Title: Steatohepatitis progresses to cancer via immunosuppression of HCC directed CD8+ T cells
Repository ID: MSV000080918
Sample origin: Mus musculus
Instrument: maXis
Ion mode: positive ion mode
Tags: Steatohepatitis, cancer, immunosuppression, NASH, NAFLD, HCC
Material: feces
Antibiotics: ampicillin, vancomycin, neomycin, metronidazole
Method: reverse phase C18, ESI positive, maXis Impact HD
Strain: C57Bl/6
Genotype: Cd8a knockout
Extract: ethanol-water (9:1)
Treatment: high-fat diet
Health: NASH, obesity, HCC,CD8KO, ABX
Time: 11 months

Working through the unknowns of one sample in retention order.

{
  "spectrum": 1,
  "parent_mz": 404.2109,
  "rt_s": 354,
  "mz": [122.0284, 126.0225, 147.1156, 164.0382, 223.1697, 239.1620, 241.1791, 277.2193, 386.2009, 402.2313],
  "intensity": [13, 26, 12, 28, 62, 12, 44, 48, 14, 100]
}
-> Tentative composition C19H34NO6S+.
Assigned peaks: m/z 122.0284 C3H8NO2S+ | m/z 126.0225 C2H8NO3S+ | m/z 147.1156 C11H15+ | m/z 164.0382 C5H10NO3S+ | m/z 223.1697 C14H23O2+ | m/z 239.1620 C14H23O3+ | m/z 241.1791 C14H25O3+ | m/z 386.2009 C19H32NO5S+ loss of H2O

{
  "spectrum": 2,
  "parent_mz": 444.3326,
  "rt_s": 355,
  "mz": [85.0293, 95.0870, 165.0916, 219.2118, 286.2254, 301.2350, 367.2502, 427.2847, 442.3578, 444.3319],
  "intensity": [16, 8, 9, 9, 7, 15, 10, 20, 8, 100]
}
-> Fragments with one fitting formula: 95.0870 C7H11+, 85.0293 C4H5O2+.

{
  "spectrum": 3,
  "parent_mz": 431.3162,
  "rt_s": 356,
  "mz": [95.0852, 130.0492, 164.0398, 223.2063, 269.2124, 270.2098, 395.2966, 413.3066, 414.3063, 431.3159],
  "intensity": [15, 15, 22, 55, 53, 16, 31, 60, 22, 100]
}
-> Tentative composition C27H43O4+.
Assigned peaks: m/z 95.0852 C7H11+ | m/z 223.2063 C15H27O+ | m/z 269.2124 C16H29O3+ | m/z 395.2966 C27H39O2+ loss of 2 H2O | m/z 413.3066 C27H41O3+ loss of H2O | m/z 431.3159 C27H43O4+ (precursor)

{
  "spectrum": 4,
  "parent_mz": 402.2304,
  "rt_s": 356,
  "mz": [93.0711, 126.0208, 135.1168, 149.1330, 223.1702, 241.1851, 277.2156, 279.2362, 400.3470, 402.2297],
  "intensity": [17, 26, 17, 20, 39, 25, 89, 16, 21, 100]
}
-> Composition C20H36NO5S+; not identified further. This scan alone may not settle the call.
Assigned peaks: m/z 93.0711 C7H9+ | m/z 126.0208 C2H8NO3S+ | m/z 135.1168 C10H15+ | m/z 149.1330 C11H17+ | m/z 223.1702 C14H23O2+ | m/z 277.2156 C18H29O2+ | m/z 402.2297 C20H36NO5S+ (precursor)

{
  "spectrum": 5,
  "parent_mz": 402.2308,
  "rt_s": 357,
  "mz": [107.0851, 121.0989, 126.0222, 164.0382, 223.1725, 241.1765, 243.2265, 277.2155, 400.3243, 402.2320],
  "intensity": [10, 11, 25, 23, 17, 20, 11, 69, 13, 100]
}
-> Composition C20H36NO5S+; not identified further. This scan alone may not settle the call.
Assigned peaks: m/z 107.0851 C8H11+ | m/z 126.0222 C2H8NO3S+ | m/z 164.0382 C5H10NO3S+ | m/z 277.2155 C18H29O2+ | m/z 402.2320 C20H36NO5S+ (precursor)

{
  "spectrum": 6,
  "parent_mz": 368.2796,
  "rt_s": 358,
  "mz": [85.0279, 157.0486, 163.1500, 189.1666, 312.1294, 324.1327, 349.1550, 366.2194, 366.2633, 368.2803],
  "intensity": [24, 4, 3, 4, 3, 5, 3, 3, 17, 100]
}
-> Tentative composition C21H38NO4+.

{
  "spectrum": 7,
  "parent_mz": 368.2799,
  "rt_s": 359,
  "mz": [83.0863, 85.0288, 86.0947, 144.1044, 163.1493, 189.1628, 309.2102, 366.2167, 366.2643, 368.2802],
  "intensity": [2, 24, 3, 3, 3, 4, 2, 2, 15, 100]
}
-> Tentative composition C21H38NO4+. Likely class: Fatty Acyls.
Assigned peaks: m/z 83.0863 C6H11+ | m/z 85.0288 C4H5O2+ | m/z 86.0947 C5H12N+ | m/z 163.1493 C12H19+ | m/z 189.1628 C14H21+ | m/z 368.2802 C21H38NO4+ (precursor)

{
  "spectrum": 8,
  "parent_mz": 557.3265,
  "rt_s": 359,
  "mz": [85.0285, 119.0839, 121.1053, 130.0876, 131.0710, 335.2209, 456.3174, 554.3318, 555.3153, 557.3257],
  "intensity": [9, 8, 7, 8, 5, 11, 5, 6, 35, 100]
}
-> Fragments with one fitting formula: 130.0876 C6H12NO2+.
